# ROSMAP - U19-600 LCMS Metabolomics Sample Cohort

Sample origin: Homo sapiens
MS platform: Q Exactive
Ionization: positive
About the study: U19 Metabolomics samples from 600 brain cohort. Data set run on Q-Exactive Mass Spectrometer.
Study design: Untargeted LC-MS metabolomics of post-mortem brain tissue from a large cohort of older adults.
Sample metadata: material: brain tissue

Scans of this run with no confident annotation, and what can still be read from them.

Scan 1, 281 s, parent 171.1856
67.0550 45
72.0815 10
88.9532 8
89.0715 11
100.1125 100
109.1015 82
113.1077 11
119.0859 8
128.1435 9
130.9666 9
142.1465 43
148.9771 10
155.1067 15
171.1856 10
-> C10H23N2+; most likely C10H22N2 as [M+H]+. No structure assigned.
Fragment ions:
- 67.0550 C5H7+ loss of C5H16N2
- 72.0815 C4H10N+ loss of C6H13N
- 100.1125 C6H14N+ loss of C4H9N
- 113.1077 C6H13N2+ loss of C4H10
- 128.1435 C8H18N+ loss of C2H5N
- 171.1856 precursor

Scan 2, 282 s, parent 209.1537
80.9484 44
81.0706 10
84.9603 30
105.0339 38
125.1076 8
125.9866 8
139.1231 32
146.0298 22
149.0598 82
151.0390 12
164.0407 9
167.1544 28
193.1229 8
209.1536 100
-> Best ion formula, uncertain: C13H21O2+. Much of the strong signal is not assigned to this ion.

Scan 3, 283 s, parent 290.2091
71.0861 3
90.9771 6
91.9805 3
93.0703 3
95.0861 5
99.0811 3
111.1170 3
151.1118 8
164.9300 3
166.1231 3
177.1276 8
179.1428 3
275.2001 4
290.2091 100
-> Best ion formula, uncertain: C16H29NNaO2+. A better scan would help confirm this.
Fragment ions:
- 71.0861 C5H11+
- 93.0703 C7H9+ loss of C9H20NNaO2
- 95.0861 C7H11+ loss of C9H18NNaO2
- 99.0811 C6H11O+ loss of C10H18NNaO
- 111.1170 C8H15+ loss of C8H14NNaO2
- 151.1118 C10H15O+ loss of C6H14NNaO
- 166.1231 C10H16NO+ loss of C6H13NaO
- 177.1276 C12H17O+ loss of C4H12NNaO
- 179.1428 C12H19O+ loss of C4H10NNaO
- 290.2091 precursor

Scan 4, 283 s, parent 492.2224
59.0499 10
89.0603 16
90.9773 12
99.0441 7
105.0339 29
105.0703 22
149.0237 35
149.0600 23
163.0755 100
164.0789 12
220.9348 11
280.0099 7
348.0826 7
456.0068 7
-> C25H34NO9+; most likely C25H30O9 as [M+NH4]+. No structure assigned. Class: Benzene and substituted derivatives. A better scan would help confirm this.
Fragment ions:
- 59.0499 C3H7O+
- 89.0603 C4H9O2+
- 99.0441 C5H7O2+
- 105.0339 C7H5O+
- 105.0703 C8H9+
- 149.0237 C8H5O3+
- 149.0600 C9H9O2+
- 163.0755 C10H11O2+
- 280.0099 C11H6NO8+

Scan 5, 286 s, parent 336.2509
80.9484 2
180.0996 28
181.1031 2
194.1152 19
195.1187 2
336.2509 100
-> Best ion formula, uncertain: C18H35NNaO3+. A better scan would help confirm this.
Possible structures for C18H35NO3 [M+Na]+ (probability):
- N-palmitoylglycine, CCCCCCCCCCCCCCCC(=O)NCC(=O)O 0.33
- 9-(nonanoylamino)nonanoic Acid, CCCCCCCCC(=O)NCCCCCCCCC(=O)O 0.04
- other 0.63
Fragment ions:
- 180.0996 C8H15NNaO2+ loss of C10H20O
- 194.1152 C9H17NNaO2+ loss of C9H18O
- 336.2509 precursor

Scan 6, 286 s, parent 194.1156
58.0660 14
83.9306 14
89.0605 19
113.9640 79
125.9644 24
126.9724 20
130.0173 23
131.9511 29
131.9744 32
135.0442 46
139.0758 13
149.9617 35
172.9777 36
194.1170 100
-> Likely inorganic or metal-containing ion. A better scan would help confirm this.

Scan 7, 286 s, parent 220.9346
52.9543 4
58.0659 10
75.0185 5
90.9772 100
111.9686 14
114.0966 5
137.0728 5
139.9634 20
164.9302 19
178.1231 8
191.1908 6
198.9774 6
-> Likely inorganic or metal-containing ion.

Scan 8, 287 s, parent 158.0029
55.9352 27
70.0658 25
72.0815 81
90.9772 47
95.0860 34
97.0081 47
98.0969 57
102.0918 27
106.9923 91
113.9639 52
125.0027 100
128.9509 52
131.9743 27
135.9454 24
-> No formula scored well. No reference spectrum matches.

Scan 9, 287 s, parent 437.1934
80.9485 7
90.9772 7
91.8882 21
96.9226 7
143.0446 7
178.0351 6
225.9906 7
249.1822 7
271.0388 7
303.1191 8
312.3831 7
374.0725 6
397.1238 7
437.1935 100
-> Best ion formula, uncertain: C24H30NaO6+. A better scan would help confirm this.

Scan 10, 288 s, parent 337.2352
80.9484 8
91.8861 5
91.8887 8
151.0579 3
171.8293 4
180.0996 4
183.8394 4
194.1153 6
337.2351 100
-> Best ion formula, uncertain: C18H34NaO4+. This ion alone may not settle the call.

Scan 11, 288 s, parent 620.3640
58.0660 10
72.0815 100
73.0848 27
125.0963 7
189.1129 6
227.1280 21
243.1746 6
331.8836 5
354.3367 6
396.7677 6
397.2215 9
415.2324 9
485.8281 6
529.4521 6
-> The ion is C30H54NO12+. A better scan would help confirm this.
Fragment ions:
- 125.0963 C8H13O+
- 189.1129 C9H17O4+
- 227.1280 C12H19O4+
- 243.1746 C17H23O+
- 354.3367 C22H44NO2+

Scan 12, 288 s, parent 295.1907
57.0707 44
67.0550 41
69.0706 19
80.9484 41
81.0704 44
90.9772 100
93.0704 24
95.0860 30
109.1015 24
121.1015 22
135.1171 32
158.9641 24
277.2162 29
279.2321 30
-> C17H27O4+; most likely C17H26O4 as [M+H]+. No structure assigned. A better scan would help confirm this.
Fragment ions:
- 57.0707 C4H9+
- 67.0550 C5H7+
- 69.0706 C5H9+
- 81.0704 C6H9+
- 93.0704 C7H9+
- 95.0860 C7H11+
- 109.1015 C8H13+ loss of C9H14O4
- 121.1015 C9H13+ loss of C8H14O4
- 135.1171 C10H15+ loss of C7H12O4

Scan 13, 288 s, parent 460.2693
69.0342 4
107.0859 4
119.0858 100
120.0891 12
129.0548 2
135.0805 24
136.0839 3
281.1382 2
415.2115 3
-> Tentative formulas, best first: C26H38NO6+ (76% of fragment height). If C26H38NO6+: fragment formulas: 135.0805 C9H11O+, 119.0858 C9H11+, 107.0859 C8H11+. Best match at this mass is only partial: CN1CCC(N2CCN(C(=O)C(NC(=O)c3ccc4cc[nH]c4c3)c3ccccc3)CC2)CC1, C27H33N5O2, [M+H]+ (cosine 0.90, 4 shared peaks).

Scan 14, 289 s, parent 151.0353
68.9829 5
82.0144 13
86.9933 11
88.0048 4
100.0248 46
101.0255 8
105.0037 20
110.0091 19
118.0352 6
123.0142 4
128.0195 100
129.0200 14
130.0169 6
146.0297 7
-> Likely magnesium adduct ion: MgC5H7N2O2+.

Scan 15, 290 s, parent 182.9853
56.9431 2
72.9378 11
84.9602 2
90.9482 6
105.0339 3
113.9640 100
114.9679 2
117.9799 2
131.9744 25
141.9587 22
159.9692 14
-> Likely inorganic or metal-containing ion.
